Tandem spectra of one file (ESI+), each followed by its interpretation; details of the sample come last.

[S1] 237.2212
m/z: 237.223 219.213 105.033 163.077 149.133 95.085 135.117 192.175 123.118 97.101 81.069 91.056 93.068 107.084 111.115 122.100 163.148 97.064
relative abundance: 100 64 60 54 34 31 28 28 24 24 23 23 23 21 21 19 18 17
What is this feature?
By mass alone: 163.148 C12H19+, 97.101 C7H13+. Retention 5.2 min.

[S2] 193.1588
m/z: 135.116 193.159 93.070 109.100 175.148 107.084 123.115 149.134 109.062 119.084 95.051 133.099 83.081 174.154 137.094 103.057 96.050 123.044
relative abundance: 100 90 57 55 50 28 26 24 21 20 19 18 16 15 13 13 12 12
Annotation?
Ion formula C13H21O+; adduct and structure open. Retention 5.2 min.

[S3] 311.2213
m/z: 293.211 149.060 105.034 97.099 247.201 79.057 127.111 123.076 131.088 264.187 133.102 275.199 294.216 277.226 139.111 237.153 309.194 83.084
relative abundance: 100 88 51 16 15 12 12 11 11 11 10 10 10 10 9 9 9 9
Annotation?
Ion formula probably C18H31O4+. Retention 5.0 min.
Annotated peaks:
293.211 C18H29O3+ (H2O lost)
275.199 C18H27O2+ (2 H2O lost)
149.060 C9H9O2+
139.111 C9H15O+
133.102 C10H13+
127.111 C8H15O+
105.034 C7H5O+

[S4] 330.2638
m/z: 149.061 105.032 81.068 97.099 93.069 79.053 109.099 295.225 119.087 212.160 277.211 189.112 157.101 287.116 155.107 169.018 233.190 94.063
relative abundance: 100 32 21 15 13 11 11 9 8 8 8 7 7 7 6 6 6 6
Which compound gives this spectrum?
Ion formula probably C18H36NO4+. Retention 4.6 min.

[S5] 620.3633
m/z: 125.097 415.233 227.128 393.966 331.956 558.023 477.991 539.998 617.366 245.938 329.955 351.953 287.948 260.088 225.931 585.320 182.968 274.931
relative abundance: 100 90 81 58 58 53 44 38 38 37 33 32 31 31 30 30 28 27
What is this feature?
Ion formula C30H54NO12+; adduct and structure open. A better scan would help confirm this. Much of the strong signal is not assigned to this ion. Retention 4.6 min.

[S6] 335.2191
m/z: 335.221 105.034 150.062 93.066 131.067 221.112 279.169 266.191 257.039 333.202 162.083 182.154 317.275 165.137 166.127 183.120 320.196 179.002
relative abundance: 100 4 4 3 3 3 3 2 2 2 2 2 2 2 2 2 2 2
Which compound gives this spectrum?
Ion formula probably C18H32NaO4+. A better scan would help confirm this. Retention 4.7 min.

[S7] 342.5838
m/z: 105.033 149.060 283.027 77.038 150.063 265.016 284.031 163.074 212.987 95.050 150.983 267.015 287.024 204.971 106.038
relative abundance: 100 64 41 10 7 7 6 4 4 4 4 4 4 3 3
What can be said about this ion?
By mass alone: 105.033 C7H5O+, 77.038 C6H5+. Commonly read as 105.033 (benzoyl), though other structures fit. Retention 4.8 min.

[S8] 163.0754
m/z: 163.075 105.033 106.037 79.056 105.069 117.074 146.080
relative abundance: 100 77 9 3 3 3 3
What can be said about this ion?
C10H11O2+; most likely C10H10O2 as [M+H]+. No structure assigned. A better scan would help confirm this. Retention 5.2 min.
Annotated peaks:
163.075 precursor
105.069 C8H9+ (C2H2O2 lost)
105.033 C7H5O+ (C3H6O lost)
Structure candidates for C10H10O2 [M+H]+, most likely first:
Benzoylacetone, CC(=O)CC(=O)c1ccccc1 0.30
Allyl benzoate, C=CCOC(=O)c1ccccc1 0.15
cyclopropyl benzoate, O=C(OC1CC1)c1ccccc1 0.08
none of these 0.47

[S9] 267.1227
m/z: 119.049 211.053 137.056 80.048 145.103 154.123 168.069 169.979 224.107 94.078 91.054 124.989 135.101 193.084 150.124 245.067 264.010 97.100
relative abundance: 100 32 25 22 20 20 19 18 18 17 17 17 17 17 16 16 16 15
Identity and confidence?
Ion formula probably C14H19O5+. Much of the strong signal is not assigned to this ion. Retention 4.6 min.

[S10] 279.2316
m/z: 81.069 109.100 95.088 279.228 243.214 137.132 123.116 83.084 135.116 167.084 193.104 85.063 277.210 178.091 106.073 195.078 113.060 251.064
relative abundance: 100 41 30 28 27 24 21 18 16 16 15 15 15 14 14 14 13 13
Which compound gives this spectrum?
Ion formula C18H31O2+; adduct and structure open. Retention 5.2 min.

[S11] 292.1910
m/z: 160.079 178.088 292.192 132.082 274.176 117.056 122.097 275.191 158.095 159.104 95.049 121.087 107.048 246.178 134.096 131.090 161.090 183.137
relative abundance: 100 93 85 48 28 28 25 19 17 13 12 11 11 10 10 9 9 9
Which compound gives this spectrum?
By mass alone: 134.096 C9H12N+, 122.097 C8H12N+, 95.049 C6H7O+. Retention 4.8 min.

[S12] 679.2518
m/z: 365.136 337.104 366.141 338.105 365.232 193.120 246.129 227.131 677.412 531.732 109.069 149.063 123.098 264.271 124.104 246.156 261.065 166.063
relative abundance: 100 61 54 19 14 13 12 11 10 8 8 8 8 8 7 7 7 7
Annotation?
Ion formula probably C36H35N6O8+. A better scan would help confirm this. Retention 5.0 min.
Annotated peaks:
366.141 C17H22N2O7+•
365.136 C18H17N6O3+
337.104 C16H13N6O3+
261.065 C16H9N2O2+
246.156 C9H20N5O3+
193.120 C8H13N6+

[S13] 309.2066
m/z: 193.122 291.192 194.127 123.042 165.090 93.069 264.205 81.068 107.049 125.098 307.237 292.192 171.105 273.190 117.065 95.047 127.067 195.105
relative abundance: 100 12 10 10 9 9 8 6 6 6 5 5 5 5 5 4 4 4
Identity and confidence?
Ion formula C18H29O4+; adduct and structure open. A better scan would help confirm this. Retention 5.1 min.
Annotated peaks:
193.122 C12H17O2+
165.090 C10H13O2+
107.049 C7H7O+
93.069 C7H9+

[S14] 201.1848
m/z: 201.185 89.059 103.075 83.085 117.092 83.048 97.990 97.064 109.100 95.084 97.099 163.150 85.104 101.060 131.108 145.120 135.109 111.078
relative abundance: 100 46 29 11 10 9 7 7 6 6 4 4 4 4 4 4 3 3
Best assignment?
C12H25O2+; most likely C12H24O2 as [M+H]+. No structure assigned. A better scan would help confirm this. Retention 5.7 min.
Annotated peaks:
201.185 precursor
109.100 C8H13+ (C4H12O2 lost)
103.075 C5H11O2+ (C7H14 lost)
101.060 C5H9O2+
97.064 C6H9O+
83.085 C6H11+
83.048 C5H7O+
Structure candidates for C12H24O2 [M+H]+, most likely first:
Dodecanoic acid, CCCCCCCCCCCC(=O)O 0.30
none of these 0.70

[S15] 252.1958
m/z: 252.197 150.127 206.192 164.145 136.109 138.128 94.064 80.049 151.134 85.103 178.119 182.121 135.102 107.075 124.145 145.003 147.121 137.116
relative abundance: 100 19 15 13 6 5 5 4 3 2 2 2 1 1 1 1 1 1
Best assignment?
By mass alone: 150.127 C10H16N+, 80.049 C5H6N+. Retention 5.4 min.

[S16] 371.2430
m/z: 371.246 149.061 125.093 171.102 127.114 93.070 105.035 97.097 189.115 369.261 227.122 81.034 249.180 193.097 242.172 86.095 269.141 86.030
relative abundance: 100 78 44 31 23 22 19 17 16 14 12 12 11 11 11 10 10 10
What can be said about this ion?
By mass alone: 171.102 C9H15O3+, 93.070 C7H9+. Retention 4.9 min.

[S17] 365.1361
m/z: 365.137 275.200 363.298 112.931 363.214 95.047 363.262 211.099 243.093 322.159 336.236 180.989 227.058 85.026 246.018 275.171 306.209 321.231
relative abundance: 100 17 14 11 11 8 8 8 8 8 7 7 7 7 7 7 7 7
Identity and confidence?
Ion formula C20H22NaO5+; adduct and structure open. This ion alone may not settle the call. Retention 4.6 min.

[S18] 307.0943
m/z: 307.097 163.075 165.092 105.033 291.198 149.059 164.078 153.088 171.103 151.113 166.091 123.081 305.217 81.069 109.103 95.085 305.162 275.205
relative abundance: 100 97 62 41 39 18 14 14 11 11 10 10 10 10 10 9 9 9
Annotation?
By mass alone: 81.069 C6H9+. Retention 5.2 min.

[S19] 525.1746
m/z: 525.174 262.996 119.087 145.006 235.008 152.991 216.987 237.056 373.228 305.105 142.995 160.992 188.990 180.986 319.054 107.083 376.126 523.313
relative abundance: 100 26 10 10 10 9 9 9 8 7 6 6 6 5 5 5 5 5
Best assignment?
Ion formula probably C26H30NaO10+. This ion alone may not settle the call. Retention 5.0 min.

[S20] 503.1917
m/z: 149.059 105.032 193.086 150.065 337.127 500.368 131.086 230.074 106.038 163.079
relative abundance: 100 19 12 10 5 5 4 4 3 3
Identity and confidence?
Ion formula probably C26H31O10+. A better scan would help confirm this. Retention 4.9 min.
Annotated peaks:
337.127 C17H21O7+
193.086 C11H13O3+
149.059 C9H9O2+

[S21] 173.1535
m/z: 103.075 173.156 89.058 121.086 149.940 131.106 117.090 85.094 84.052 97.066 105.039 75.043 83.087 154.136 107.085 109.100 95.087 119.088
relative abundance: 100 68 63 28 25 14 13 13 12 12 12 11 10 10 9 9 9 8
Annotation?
Losses from the precursor: C3H6 to 131.106, C4H8 to 117.090. By mass alone: 131.106 C7H15O2+, 103.075 C5H11O2+. Retention 4.8 min.

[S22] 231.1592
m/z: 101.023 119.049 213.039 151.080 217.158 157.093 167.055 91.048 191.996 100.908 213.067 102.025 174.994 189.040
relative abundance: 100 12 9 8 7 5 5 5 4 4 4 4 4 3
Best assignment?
C12H23O4+; most likely C12H22O4 as [M+H]+. No structure assigned. Retention 5.1 min.
Annotated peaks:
119.049 C8H7O+
101.023 C4H5O3+
Structure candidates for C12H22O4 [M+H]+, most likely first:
Dibutyl succinate, CCCCOC(=O)CCC(=O)OCCCC 0.32
4-octoxy-4-oxobutanoic acid, CCCCCCCCOC(=O)CCC(=O)O 0.04
none of these 0.64

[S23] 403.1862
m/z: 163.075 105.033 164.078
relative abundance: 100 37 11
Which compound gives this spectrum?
Ion formula probably C21H27N2O6+. Retention 5.6 min.
Annotated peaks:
163.075 C10H11O2+
105.033 C7H5O+

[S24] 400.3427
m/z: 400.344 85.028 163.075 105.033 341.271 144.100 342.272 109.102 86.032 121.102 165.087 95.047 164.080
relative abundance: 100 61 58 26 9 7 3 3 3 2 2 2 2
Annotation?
Ranked ion formulas (unconfirmed): C23H46NO4+ (43% of fragment height). If right, neutral C23H45NO4, [M+H]+. Under C23H46NO4+: main product ions: 163.075 C10H11O2+, 121.102 C9H13+, 109.102 C8H13+, 105.033 C7H5O+, 85.028 C4H5O2+. Retention 5.4 min.

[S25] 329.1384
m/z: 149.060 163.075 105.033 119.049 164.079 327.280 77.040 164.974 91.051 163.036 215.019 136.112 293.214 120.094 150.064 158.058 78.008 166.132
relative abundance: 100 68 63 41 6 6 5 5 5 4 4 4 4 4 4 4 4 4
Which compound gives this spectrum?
[M+H]+ of C19H20O5; best candidate, uncertain: 2-(2-benzoyloxyethoxy)ethyl 4-methylbenzoate, Cc1ccc(C(=O)OCCOCCOC(=O)c2ccccc2)cc1. Class: Benzene and substituted derivatives. Retention 5.1 min.
Annotated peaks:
163.075 C10H11O2+
149.060 C9H9O2+
119.049 C8H7O+
105.033 C7H5O+
Structure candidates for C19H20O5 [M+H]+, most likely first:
2-(2-benzoyloxyethoxy)ethyl 4-methylbenzoate, Cc1ccc(C(=O)OCCOCCOC(=O)c2ccccc2)cc1 0.58
none of these 0.42

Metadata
Species: Homo sapiens
Acquired on: maXis
Preparation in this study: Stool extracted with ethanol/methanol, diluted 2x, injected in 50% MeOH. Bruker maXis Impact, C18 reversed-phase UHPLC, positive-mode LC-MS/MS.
Run details: clinical group: vaginal birth; extract: 90% EtOH; material: stool; treatment: antibiotic use within <6 months
Project: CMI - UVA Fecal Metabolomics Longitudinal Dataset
